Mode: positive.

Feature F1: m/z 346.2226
81.0704	4	C6H9+
83.0495	7	C5H7O+
88.0762	4
95.0498	5	C6H7O+
95.0860	4	C7H11+
97.0652	7	C6H9O+
99.0445	27	C5H7O2+
101.0602	14	C5H9O2+
109.0649	5	C7H9O+
113.0601	97	C6H9O2+
118.0865	65
121.1013	4	C9H13+
123.0807	14	C8H11O+
125.0598	6	C7H9O2+
125.0961	4	C8H13O+
127.0755	5	C7H11O2+
137.0962	6	C9H13O+
155.1071	5	C9H15O2+
165.0908	12	C10H13O2+
183.1015	18	C10H15O3+
223.1330	8
265.1434	8	C15H21O4+ loss of C2H11NO2
269.1383	5	C14H21O5+ loss of C3H11NO
283.1542	49	C15H23O5+ loss of C2H9NO
293.1736	5
305.1355	16
311.1487	5
346.2227	100	precursor
Result: Tentative composition C17H32NO6+. Confidence 0.79. Retention time: 5.4 min.

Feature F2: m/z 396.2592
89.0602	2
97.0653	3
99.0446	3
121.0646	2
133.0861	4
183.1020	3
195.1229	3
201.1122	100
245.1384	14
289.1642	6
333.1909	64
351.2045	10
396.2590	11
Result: Tentative formulas, best first: C18H38NO8+, score 0.81. Under C18H38NO8+: main product ions: 333.1909 C16H29O7+, 201.1122 C10H17O4+. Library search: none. Retention time: 5.5 min.

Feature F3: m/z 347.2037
163.0726	100
177.0884	15
207.0990	8	C7H15N2O5+
209.1145	10	C7H17N2O5+
239.1250	45
285.1678	2
315.1777	2
Result: [M+H]+ of C13H26N6O5; best candidate, uncertain: COCNc1nc(N(COC)COC)nc(N(COC)COC)n1. Confidence 0.69. Retention time: 5.8 min.
Chance of each structure for C13H26N6O5 [M+H]+: COCNc1nc(N(COC)COC)nc(N(COC)COC)n1: 69%; other: 31%

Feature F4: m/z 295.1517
81.0704	10	C6H9+
93.0705	13	C7H9+
95.0859	19	C7H11+
97.0652	9	C6H9O+
99.0445	31	C5H7O2+
107.0858	16	C8H11+
109.0651	15	C7H9O+
111.0807	14	C7H11O+
119.0856	10	C9H11+
123.0419	44	C5H8NaO2+
123.0807	21	C8H11O+
123.1170	63	C9H15+
133.1013	11	C10H13+
135.0806	50	C9H11O+
137.0965	12	C9H13O+
153.0910	61	C9H13O2+
159.1169	14	C12H15+
165.1274	8	C11H17O+
175.1120	9	C12H15O+
177.1272	10	C12H17O+
181.0835	32	C8H14NaO3+
193.1224	29	C12H17O2+
201.1275	12	C14H17O+ loss of H7NaO4
211.1329	46	C12H19O3+ loss of C2H5NaO2
222.1490	55
237.1108	11	C11H18NaO4+ loss of C3H6O
277.1799	9
295.1513	100	precursor
Result: Tentative composition C14H24NaO5+. Confidence 0.60. Retention time: 5.7 min.

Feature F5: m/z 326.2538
99.0809	4	C6H11O+
101.0967	3
115.0756	8	C6H11O2+
117.0914	100	C6H13O2+
175.1331	31	C9H19O3+
193.1437	8	C9H21O4+
233.1748	5	C12H25O4+ loss of C3H11NO2
251.1856	4
309.2272	49	C15H33O6+ loss of NH3
Result: Tentatively PPG (5), CC(O)COC(C)COC(C)COC(C)COC(C)CO or a related isomer (C15H32O6, [M+NH4]+). Confidence 0.57. Retention time: 5.4 min.
Chance of each structure for C15H32O6 [M+NH4]+: PPG (5), CC(O)COC(C)COC(C)COC(C)COC(C)CO: 33%; OCCCOCCCOCCCOCCCOCCCO: 22%; CC(O)COCC(C)OCC(C)OCC(C)OCC(C)O (in silico): 6%; CC(O)COC(C)COCC(C)OCC(C)OCC(C)O: 4%; CC(O)COCC(C)OC(C)COCC(C)OC(C)CO: 3%; other: 32%

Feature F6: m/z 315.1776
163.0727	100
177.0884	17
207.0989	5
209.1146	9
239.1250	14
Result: No confident formula. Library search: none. Retention time: 5.8 min.

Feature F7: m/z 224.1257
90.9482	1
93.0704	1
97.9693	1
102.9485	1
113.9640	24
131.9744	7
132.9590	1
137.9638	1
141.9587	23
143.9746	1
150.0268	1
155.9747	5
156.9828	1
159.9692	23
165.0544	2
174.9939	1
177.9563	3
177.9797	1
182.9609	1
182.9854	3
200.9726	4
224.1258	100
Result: Ion formula C10H19NNaO3+; adduct and structure open. This ion alone may not settle the call. Retention time: 5.6 min.

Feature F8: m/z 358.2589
93.0704	6	C7H9+
95.0860	11	C7H11+
99.0445	17	C5H7O2+
107.0859	7	C8H11+
109.0652	9	C7H9O+
111.0809	8	C7H11O+
119.0860	9	C9H11+
123.0806	9	C8H11O+
127.0757	7	C7H11O2+
133.1011	9	C10H13+
135.0805	15	C9H11O+
137.0962	11	C9H13O+
141.0911	7	C8H13O2+
151.1116	6	C10H15O+
153.0910	36	C9H13O2+
159.1171	8	C12H15+
165.0910	7	C10H13O2+
175.1119	6	C12H15O+
177.1281	9	C12H17O+
183.1016	8	C10H15O3+
193.1222	26	C12H17O2+
195.1383	7	C12H19O2+
201.1276	7
211.1329	100	C12H19O3+
255.2146	7
259.1702	10	C17H23O2+ loss of C2H13NO3
277.1797	35	C17H25O3+ loss of C2H11NO2
295.1902	68	C17H27O4+ loss of C2H9NO
Result: C19H36NO5+; most likely C19H32O5 as [M+NH4]+. No structure assigned. Confidence 0.84. Retention time: 5.7 min.

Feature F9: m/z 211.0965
81.0704	4
85.0290	4	C4H5O2+
87.9564	3
93.0703	4	C7H9+
95.0497	12	C6H7O+
95.0858	3
99.0445	13	C5H7O2+
105.0339	52	C7H5O+
105.0702	4
107.0859	9	C8H11+
109.0652	7	C7H9O+
109.1014	7	C8H13+
111.0807	3
119.0857	2
123.0806	4
123.1169	3
125.0962	3
133.1014	7	C10H13+ loss of CH2O4
135.0806	7	C9H11O+ loss of C2H4O3
147.1169	4
149.0598	100	C9H9O2+ loss of C2H6O2
151.1119	9
153.0909	6	C9H13O2+ loss of C2H2O2
165.1273	2
169.1225	5
175.1115	4
175.1486	3
193.1211	6
Result: [M+H]+ of C11H14O4; best candidate, uncertain: 2-(2-Hydroxyethoxy)ethyl benzoate, O=C(OCCOCCO)c1ccccc1. Class: Benzene and substituted derivatives. Confidence 0.56. Retention time: 5.8 min.
Chance of each structure for C11H14O4 [M+H]+: 2-(2-Hydroxyethoxy)ethyl benzoate, O=C(OCCOCCO)c1ccccc1: 56%; other: 44%

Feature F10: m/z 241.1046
81.0705	10	C6H9+
93.0703	8	C7H9+
95.0861	12	C7H11+
99.0445	9	C5H7O2+
107.0858	21	C8H11+
109.0651	8	C7H9O+
109.1012	6	C8H13+
111.0806	8	C7H11O+
113.0600	8	C6H9O2+
119.0857	12	C9H11+
121.1015	20	C9H13+
123.0806	16	C8H11O+
123.1169	17	C9H15+
125.0964	18	C8H13O+
137.0956	11	C9H13O+
145.1011	7
149.0963	7	C10H13O+ loss of H5NaO4
149.1326	7
159.1167	11
163.1118	14
165.1273	7
177.1277	13
181.1225	8
183.1013	10	C10H15O3+ loss of H3NaO2
191.1069	12
205.1224	23
223.1323	16
241.1045	100	precursor
Result: Tentative composition C10H18NaO5+. Confidence 0.59. Retention time: 5.5 min.

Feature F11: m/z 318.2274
95.0860	62	C7H11+
97.0654	100	C6H9O+
99.0446	33	C5H7O2+
101.0602	50	C5H9O2+
109.0652	17	C7H9O+
109.1015	29	C8H13+
111.0808	18	C7H11O+
115.0757	14	C6H11O2+
123.0806	52	C8H11O+
125.0597	17	C7H9O2+
137.0961	28	C9H13O+
139.0754	19	C8H11O2+
141.0914	15	C8H13O2+
155.1063	20	C9H15O2+
159.1173	14	C12H15+
169.0858	14	C9H13O3+
177.1281	14
179.1072	14
191.1434	13	C13H19O+
205.1226	30	C13H17O2+
211.1329	13
215.1278	13	C11H19O4+
223.1329	49	C13H19O3+ loss of C3H13NO2
241.1433	19	C13H21O4+ loss of C3H11NO
255.1583	20
265.1435	21
283.1536	50
318.2292	18	precursor
Result: Tentative composition C16H32NO5+. The call may need more than this one scan. Confidence 0.72. Retention time: 5.6 min.

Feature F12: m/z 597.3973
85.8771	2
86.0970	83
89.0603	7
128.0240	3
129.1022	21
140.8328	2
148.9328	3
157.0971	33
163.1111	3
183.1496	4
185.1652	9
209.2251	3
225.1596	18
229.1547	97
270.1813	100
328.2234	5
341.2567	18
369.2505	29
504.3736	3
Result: Low-mass fragments fit 157.0971 C7H13N2O2+, 129.1022 C6H13N2O+, 89.0603 C4H9O2+, 86.0970 C5H12N+. Tentative formulas, best first: C29H53N6O7+, score 0.15. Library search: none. Retention time: 5.7 min.

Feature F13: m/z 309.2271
81.0704	20	C6H9+
85.0652	20	C5H9O+
93.0704	10	C7H9+
95.0498	13	C6H7O+
97.0652	9	C6H9O+
99.0810	44	C6H11O+
109.0651	17	C7H9O+
115.0760	12	C6H11O2+
117.0913	100	C6H13O2+
123.0807	21	C8H11O+
143.1064	9	C8H15O2+
149.0965	13	C10H13O+
151.0752	13	C9H11O2+
157.1225	12	C9H17O2+
163.1105	11
165.0911	10	C10H13O2+
167.1072	13	C10H15O2+
175.1330	20	C9H19O3+
191.1074	12
205.1202	9
221.1320	36
221.1517	21
233.1156	13
245.0694	14
249.1104	22
251.1259	50
291.1623	27
309.2244	21	precursor
Result: Tentative composition C15H33O6+. Confidence 0.58. Retention time: 5.6 min.

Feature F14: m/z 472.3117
83.0498	2
83.0859	2
87.0446	4	C4H7O2+
89.0603	49	C4H9O2+
95.0495	4
99.0446	16	C5H7O2+
99.9878	2
101.0601	5	C5H9O2+
109.0655	2
111.0807	4	C7H11O+
127.0753	4	C7H11O2+
129.0912	4
133.0860	38	C6H13O3+
140.0691	3
155.1067	100	C9H15O2+
177.1121	8	C8H17O4+
209.0780	3
301.2420	2
327.2008	14
437.2740	8
Result: C21H46NO10+; most likely C21H42O10 as [M+NH4]+. No structure assigned. Confidence 0.85. Retention time: 5.8 min.

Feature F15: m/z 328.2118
95.0495	9	C6H7O+
95.0860	5	C7H11+
99.0447	8	C5H7O2+
109.0651	9	C7H9O+
117.0915	5	C6H13O2+
135.0807	6	C9H11O+
140.0684	9
142.1590	6	C9H20N+
149.0238	14	C8H5O3+
155.0681	5
165.0911	15	C10H13O2+
180.1075	5
183.1018	100	C10H15O3+
193.1223	9	C12H17O2+
207.1008	5
211.1324	5	C12H19O3+
245.0697	21
247.1333	6	C15H19O3+ loss of C2H11NO2
263.0808	10
264.0404	15
265.1447	12	C15H21O4+ loss of C2H9NO
267.0522	6
275.1288	6
283.1538	8	C15H23O5+ loss of C2H7N
293.1385	10
293.1727	5
311.1487	7
328.2132	22	precursor
Result: Tentative composition C17H30NO5+. Confidence 0.68. Retention time: 5.3 min.

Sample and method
Organism or sample type: Pseudo-nitzschia delicatissima
Acquired on: Q Exactive
Preparation in this study: Cells extracted with 20% MeOH; supernatants enriched and desalted by PPL solid phase extraction. Q Exactive, top5 DDA MS/MS, positive mode.
Material: cell extract
Extract: 20% methanol
Method: Q Exactive, positive mode, top5 DDA
Data set: Pseudonitzschia Cell Extracts 191228
